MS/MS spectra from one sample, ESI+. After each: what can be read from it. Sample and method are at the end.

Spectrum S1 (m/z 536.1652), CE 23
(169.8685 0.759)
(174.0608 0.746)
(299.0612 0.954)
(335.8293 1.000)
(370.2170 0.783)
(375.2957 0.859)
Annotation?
Likely siloxane background ion. A better scan would help confirm this. Estimated probability 0.93. Retention time: 3.7 min.

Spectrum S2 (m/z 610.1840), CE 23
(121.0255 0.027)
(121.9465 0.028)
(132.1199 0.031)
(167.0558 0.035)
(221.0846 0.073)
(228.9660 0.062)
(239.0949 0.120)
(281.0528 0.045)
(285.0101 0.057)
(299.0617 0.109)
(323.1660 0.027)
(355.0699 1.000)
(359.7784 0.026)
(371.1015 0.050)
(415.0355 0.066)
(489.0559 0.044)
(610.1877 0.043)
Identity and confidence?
Likely siloxane background ion. Estimated probability 0.95. Retention time: 3.7 min.

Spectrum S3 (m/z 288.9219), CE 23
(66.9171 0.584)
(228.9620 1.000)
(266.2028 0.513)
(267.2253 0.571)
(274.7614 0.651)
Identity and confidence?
Likely inorganic or metal-containing ion. Estimated probability 0.65. Retention time: 3.7 min.

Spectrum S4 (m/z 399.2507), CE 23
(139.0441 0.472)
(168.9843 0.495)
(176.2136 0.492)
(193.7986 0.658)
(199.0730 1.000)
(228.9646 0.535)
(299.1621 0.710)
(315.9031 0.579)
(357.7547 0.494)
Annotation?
Tentatively Tri(butoxyethyl)phosphate, CCCCOCCOP(=O)(OCCOCCCC)OCCOCCCC (C18H39O7P, [M+H]+). The spectrum may be mixed. Retention time: 3.7 min.

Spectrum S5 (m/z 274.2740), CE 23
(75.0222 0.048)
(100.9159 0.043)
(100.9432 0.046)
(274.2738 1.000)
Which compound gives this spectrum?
Tentative composition C16H36NO2+. Retention time: 3.7 min.

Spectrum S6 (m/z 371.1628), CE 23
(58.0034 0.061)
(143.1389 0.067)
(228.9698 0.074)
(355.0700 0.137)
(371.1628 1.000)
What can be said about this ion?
Likely siloxane background ion. A better scan would help confirm this. Estimated probability 0.93. The spectrum may be mixed. Retention time: 3.7 min.

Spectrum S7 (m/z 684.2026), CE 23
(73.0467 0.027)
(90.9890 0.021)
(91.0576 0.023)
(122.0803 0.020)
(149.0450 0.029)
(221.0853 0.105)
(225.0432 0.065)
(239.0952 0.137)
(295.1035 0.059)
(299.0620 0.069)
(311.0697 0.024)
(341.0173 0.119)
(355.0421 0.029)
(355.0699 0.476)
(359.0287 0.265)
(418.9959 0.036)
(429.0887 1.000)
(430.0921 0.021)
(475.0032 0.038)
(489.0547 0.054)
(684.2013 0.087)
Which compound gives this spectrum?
Likely siloxane background ion. Estimated probability 0.95. Retention time: 3.8 min.

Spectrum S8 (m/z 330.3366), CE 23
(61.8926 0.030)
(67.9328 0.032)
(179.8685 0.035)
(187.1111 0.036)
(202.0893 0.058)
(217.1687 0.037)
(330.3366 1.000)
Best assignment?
Tentative composition C20H44NO2+. Retention time: 3.8 min.

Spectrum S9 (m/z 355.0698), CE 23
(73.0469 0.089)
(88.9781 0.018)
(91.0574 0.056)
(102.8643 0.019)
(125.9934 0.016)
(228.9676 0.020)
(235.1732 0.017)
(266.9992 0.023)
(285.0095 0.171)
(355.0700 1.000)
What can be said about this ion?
Likely siloxane background ion. Estimated probability 0.95. Retention time: 3.8 min.

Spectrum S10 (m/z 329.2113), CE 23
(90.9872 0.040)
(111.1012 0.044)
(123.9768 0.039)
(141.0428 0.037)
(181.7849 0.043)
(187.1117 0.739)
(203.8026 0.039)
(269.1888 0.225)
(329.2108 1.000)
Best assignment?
Ion C21H29O3+, likely [M+H]+ of C21H28O3; structure open. A better scan would help confirm this. Estimated probability 0.89. Retention time: 3.8 min.
Chance of each structure for C21H28O3 [M+H]+: methyl 7-oxodehydroabietate, COC(=O)C1(C)CCCC2(C)c3ccc(C(C)C)cc3C(=O)CC12, p=0.32 | COC(=O)C1(C)CCCC2(C)c3cc(O)c(C(C)C)cc3C=CC12, p=0.11 | C=C(C)c1cc(O)cc2c1CCC1C(C)(C(=O)OC)CCCC21C, p=0.06 | not listed, p=0.51
Assigned peaks: 187.1117 C13H15O+ | 329.2108 precursor

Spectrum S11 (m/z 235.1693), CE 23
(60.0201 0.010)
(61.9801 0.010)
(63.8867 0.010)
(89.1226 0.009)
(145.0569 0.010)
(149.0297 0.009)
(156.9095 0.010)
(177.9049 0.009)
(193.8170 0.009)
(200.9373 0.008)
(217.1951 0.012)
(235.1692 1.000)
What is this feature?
The ion is C15H23O2+. A better scan would help confirm this. Retention time: 3.8 min.

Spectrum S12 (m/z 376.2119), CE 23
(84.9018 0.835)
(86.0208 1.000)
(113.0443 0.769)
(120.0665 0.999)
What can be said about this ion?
Tentative composition C21H30NO5+. A better scan would help confirm this. Retention time: 3.8 min.

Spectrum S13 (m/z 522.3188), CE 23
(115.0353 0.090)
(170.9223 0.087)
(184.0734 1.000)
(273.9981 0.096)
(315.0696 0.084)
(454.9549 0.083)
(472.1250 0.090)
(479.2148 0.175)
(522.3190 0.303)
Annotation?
A weak lead: PC 17:1, C25H49NO8P, [M]+. Estimated probability 0.63. Retention time: 3.8 min.
Assigned peaks: 184.0734 C5H15NO4P+ | 522.3190 precursor

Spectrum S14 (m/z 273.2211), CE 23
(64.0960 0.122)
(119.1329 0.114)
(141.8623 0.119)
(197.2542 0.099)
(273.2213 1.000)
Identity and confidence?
Tentative composition C19H29O+. The spectrum may be mixed. Retention time: 3.8 min.

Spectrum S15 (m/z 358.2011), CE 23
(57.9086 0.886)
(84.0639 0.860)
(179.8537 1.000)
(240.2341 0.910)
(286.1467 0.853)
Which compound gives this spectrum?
Tentative composition C21H28NO4+. A better scan would help confirm this. Some main peaks are unassigned, so the spectrum may be mixed. Retention time: 3.8 min.

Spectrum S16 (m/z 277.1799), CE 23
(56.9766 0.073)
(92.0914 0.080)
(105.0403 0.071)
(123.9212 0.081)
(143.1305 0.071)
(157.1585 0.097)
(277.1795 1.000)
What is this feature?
The ion is C17H25O3+. A better scan would help confirm this. Retention time: 3.8 min.

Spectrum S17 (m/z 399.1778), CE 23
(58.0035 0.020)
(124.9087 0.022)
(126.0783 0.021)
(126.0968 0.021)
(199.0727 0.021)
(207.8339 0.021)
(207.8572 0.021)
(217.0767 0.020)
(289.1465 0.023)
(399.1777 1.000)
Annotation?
Tentative composition C21H28NaO6+. A better scan would help confirm this. Retention time: 3.8 min.

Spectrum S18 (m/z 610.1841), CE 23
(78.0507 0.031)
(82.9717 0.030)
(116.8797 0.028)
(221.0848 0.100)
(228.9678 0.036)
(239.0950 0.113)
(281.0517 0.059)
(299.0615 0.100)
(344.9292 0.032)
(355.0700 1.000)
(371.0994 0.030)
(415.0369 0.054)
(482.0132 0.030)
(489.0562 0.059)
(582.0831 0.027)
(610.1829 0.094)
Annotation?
Likely siloxane background ion. Estimated probability 0.95. Retention time: 3.9 min.

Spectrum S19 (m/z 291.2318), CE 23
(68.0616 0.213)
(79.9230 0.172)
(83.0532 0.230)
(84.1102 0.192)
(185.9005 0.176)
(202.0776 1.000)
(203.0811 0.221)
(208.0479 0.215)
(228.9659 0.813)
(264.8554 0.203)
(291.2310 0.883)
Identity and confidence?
Tentative composition C19H31O2+. Another ion of the same compound would help confirm this. Some main peaks are unassigned, so the spectrum may be mixed. Retention time: 3.9 min.

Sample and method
Species: Homo sapiens
Mass spectrometer: Thermo Orbitrap Exploris 240
Strain: HFF-hTERT fibroblasts
Material: cultured fibroblast cells
Time: 48 hours post infection
Treatment: mock infection
Sample: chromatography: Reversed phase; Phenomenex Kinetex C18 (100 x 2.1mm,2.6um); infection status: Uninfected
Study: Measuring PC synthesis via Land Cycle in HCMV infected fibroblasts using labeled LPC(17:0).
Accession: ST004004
